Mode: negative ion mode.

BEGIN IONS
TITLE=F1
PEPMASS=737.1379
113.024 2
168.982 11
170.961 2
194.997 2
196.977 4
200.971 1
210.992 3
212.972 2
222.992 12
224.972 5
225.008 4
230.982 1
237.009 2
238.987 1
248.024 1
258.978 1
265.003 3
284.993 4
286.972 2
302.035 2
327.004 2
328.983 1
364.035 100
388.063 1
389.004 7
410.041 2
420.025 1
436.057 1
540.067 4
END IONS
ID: Ranked ion formulas (unconfirmed): C27H33N2O20S- (score 0.21, explains 100%). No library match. CE 30.

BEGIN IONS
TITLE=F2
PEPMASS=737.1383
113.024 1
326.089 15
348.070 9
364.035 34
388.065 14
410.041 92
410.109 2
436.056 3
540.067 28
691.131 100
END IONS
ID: Losses from the precursor: CH2O2 to 691.131. Ranked ion formulas (unconfirmed): C23H33N2O25- (score 0.34, explains 100%). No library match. CE 15.

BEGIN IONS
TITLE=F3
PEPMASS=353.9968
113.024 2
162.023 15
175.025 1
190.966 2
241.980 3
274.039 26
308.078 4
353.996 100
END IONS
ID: Losses from the precursor: SO3 to 274.039. By mass alone: 113.024 C5H5O3-. Ranked ion formulas (unconfirmed): C10H12NO9S2- (score 0.75, explains 88%). Top candidate: [M-H]- of C10H13NO9S2. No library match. CE 10.

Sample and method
Source given for the study: Homo sapiens
Title: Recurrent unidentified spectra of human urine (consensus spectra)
